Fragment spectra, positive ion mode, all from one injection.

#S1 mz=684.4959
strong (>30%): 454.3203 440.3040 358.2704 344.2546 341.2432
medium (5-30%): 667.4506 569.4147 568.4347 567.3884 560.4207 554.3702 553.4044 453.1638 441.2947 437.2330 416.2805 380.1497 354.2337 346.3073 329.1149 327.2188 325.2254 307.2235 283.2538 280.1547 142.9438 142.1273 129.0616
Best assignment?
Ion C35H66N5O8+, likely [M+H]+ of C35H65N5O8; structure open. This scan alone may not settle the call. Confidence 0.91. tR 22.0 min.
Peaks:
- m/z 416.2805 C19H38N5O5+
- m/z 440.3040 C18H42N5O7+
- m/z 554.3702 C30H52NO8+ (loss of C5H14N4)
- m/z 560.4207 C29H58N3O7+ (loss of C6H8N2O)
- m/z 569.4147 C31H57N2O7+ (loss of C4H9N3O)

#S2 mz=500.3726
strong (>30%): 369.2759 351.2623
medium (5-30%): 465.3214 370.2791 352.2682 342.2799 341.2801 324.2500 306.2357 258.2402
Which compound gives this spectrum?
Tentative formulas, best first: C26H50N3O6+ (score 0.18, explains 92%). tR 22.1 min.

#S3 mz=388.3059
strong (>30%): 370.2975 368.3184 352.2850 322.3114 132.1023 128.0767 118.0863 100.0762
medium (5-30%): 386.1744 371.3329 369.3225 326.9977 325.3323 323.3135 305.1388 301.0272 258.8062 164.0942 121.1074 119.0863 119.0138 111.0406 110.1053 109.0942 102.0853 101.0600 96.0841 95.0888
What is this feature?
Tentative composition C21H42NO5+. Much of the strong signal is not assigned to this ion. tR 22.1 min.

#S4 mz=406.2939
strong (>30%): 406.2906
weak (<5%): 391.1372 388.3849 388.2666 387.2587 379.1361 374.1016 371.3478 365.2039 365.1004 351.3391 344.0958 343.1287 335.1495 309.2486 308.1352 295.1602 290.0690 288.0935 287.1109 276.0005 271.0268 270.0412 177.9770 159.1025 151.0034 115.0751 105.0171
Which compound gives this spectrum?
Composition C22H41NNaO4+; not identified further. This ion alone may not settle the call. tR 22.2 min.

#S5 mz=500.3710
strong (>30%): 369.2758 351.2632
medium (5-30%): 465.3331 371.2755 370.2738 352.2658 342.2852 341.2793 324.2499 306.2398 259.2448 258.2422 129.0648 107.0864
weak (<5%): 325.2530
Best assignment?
Losses from the precursor: H2O + NH3 to 465.3331. By mass alone: 107.0864 C8H11+. Tentative formulas, best first: C26H50N3O6+ (score 0.13, explains 91%). tR 22.2 min.

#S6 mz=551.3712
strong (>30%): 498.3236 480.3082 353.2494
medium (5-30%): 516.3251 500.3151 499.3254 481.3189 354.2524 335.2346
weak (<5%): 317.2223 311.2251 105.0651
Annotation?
Tentative composition C30H51N2O7+. Class: Steroids and steroid derivatives. Confidence 0.66. tR 22.3 min.
Peaks:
- m/z 105.0651 C3H9N2O2+
- m/z 317.2223 C19H29N2O2+
- m/z 335.2346 C19H31N2O3+
- m/z 353.2494 C17H37O7+ (loss of C13H14N2)
- m/z 480.3082 C30H42NO4+ (loss of H9NO3)
- m/z 481.3189 C27H45O7+ (loss of C3H6N2)
- m/z 498.3236 C30H44NO5+ (loss of 2 H2O + NH3)
- m/z 516.3251 C30H46NO6+ (loss of H2O + NH3)

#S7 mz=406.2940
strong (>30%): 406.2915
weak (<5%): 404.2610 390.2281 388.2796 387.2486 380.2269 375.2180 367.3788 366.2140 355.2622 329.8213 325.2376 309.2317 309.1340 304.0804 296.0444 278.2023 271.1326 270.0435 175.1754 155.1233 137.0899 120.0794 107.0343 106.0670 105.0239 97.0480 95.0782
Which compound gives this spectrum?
Composition C22H41NNaO4+; not identified further. This ion alone may not settle the call. tR 22.3 min.

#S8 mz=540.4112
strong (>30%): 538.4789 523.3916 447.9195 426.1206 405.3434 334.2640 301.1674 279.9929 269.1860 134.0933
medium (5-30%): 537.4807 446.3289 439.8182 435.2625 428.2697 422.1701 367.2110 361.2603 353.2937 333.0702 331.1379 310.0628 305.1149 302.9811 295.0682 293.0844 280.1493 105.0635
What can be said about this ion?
By mass alone: 105.0635 C3H9N2O2+. tR 22.3 min.

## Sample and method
Organism: Bacillus
Instrument: micrOTOF-Q II
Insecticidal activity class: C
Setting: marine, Antarctica
Extract: ethyl acetate
Material: bacterial culture extract
Method: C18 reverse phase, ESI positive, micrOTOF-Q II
Medium: A1 liquid medium
Study: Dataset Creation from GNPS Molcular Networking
Keywords: Marine, Bacteria
